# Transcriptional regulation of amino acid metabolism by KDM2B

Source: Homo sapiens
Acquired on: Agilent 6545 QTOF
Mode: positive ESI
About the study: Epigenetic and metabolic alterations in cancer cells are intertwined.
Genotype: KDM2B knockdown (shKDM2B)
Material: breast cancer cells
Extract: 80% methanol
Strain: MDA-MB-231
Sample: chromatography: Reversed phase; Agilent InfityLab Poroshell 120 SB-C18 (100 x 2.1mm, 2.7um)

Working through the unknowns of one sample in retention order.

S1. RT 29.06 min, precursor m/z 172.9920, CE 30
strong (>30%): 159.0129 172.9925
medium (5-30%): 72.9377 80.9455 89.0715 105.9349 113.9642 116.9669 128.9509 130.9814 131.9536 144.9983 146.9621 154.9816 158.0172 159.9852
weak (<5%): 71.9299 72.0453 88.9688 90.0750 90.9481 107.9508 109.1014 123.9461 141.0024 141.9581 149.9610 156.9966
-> Reads as inorganic or metal-containing ion.

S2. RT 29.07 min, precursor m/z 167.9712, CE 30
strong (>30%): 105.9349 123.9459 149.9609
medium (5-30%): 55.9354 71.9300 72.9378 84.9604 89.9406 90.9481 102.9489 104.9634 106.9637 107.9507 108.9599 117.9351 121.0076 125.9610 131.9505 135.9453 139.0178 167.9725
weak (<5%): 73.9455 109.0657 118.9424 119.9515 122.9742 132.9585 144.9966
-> Reads as inorganic or metal-containing ion.

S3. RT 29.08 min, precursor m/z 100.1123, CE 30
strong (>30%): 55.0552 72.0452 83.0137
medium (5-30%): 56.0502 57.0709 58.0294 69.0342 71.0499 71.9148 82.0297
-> Composition C6H14N+; not identified further.

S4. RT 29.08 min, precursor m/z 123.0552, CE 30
strong (>30%): 123.0557 [C6H7N2O+ precursor]
medium (5-30%): 80.0503 [C5H6N+ (HNCO lost)] 96.0450 [C5H6NO+ (HCN lost)]
weak (<5%): 55.9667 79.0550 81.0707 90.9037 95.0493
-> [M+H]+ of C6H6N2O; best candidate, uncertain: Nicotinamide, NC(=O)c1cccnc1.
Possible structures for C6H6N2O [M+H]+ (probability): 0.56 Nicotinamide, NC(=O)c1cccnc1 | 0.05 Isonicotinamide, NC(=O)c1ccncc1 | 0.39 none of these

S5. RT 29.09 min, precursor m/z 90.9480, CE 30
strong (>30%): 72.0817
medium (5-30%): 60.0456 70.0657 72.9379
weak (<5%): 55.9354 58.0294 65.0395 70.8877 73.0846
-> Mass differences fit H2O to 72.9379.

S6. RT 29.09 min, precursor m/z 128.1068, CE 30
strong (>30%): 82.0656 [C5H8N+ (C2H6O lost)] 83.0862 [C6H11+ (CH3NO lost)] 100.0760 [C5H10NO+ (C2H4 lost)]
medium (5-30%): 84.0454 [C4H6NO+ (C3H8 lost)]
-> Ion C7H14NO+, likely [M+H]+ of C7H13NO; structure open.
Possible structures for C7H13NO [M+H]+ (probability): 0.30 N-Cyclohexylformamide, O=CNC1CCCCC1 | 0.70 none of these

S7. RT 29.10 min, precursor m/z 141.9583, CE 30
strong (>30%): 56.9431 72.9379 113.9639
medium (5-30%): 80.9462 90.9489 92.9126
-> Reads as inorganic or metal-containing ion.

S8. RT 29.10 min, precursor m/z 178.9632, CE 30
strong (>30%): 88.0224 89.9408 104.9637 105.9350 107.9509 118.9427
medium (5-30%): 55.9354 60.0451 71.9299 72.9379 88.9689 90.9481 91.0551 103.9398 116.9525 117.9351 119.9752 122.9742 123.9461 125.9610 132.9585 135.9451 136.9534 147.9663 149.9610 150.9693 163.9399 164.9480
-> Reads as inorganic or metal-containing ion.

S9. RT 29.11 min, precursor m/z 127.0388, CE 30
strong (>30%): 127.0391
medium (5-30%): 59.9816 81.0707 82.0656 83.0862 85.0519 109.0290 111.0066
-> Tentative composition C6H7O3+.

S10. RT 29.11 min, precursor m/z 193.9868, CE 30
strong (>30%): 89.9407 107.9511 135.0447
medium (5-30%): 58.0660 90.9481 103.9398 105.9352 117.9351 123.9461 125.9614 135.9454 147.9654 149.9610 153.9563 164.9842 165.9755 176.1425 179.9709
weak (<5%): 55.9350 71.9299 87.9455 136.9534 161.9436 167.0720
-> Reads as inorganic or metal-containing ion. The spectrum may be mixed.

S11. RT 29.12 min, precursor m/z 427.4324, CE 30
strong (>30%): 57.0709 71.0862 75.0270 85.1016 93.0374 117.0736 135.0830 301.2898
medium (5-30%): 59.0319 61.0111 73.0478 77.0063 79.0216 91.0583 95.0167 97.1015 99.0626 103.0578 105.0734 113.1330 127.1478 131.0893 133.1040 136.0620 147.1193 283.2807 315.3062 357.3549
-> Small ions: 136.0620 C5H6N5+, 113.1330 C8H17+, 97.1015 C7H13+, 85.1016 C6H13+, 71.0862 C5H11+.

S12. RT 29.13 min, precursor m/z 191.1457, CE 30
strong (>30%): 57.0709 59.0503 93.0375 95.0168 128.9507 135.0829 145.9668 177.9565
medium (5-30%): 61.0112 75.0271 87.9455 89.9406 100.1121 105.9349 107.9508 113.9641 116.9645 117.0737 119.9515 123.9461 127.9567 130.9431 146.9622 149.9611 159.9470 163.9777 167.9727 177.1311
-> Mass differences fit C4H8 to 135.0829.

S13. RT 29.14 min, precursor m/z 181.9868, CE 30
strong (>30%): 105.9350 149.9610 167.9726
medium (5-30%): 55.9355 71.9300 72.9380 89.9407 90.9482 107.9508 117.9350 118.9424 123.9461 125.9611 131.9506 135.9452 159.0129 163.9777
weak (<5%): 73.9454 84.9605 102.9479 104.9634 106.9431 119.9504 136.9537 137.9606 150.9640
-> Reads as inorganic or metal-containing ion.

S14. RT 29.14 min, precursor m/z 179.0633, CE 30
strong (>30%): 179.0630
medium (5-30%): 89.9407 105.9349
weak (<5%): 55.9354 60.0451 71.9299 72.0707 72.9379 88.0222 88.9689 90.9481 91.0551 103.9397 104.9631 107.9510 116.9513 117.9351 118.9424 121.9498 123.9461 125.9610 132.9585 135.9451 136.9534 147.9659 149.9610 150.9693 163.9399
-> Reads as inorganic or metal-containing ion.

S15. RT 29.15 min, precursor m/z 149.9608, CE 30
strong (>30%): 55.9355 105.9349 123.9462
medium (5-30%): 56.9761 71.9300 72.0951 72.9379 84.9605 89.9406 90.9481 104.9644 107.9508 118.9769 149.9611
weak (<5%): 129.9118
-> Reads as inorganic or metal-containing ion.

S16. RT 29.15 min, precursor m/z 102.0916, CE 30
strong (>30%): 58.0660 [C3H8N+ (C2H4O lost)] 60.0453 [C2H6NO+ (C3H6 lost)] 74.0971 [C4H12N+ (CO lost)] 84.9605
medium (5-30%): 55.0551 [C4H7+ (CH5NO lost)] 56.0502 [C3H6N+ (C2H6O lost)] 57.0709 [C4H9+ (CH3NO lost)] 72.0817 [C4H10N+ (CH2O lost)] 84.0454 87.0684
-> Tentative composition C5H12NO+.

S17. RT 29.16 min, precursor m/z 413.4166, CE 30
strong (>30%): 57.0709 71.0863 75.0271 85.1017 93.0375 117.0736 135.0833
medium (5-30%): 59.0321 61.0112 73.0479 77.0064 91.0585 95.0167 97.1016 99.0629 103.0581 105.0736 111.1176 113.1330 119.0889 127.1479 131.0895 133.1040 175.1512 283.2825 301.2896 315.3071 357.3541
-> Small ions: 113.1330 C8H17+, 111.1176 C8H15+, 97.1016 C7H13+, 85.1017 C6H13+, 71.0863 C5H11+.

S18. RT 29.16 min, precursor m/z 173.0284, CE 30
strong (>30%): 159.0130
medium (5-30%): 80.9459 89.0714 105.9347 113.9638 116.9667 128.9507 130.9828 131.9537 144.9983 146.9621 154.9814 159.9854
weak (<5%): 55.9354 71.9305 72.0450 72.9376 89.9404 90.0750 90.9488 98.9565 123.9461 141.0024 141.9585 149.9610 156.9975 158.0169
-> Reads as inorganic or metal-containing ion.

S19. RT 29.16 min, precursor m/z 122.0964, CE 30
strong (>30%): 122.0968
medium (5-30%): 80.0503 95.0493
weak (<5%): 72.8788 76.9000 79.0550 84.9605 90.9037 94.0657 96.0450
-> Tentative composition C8H12N+.
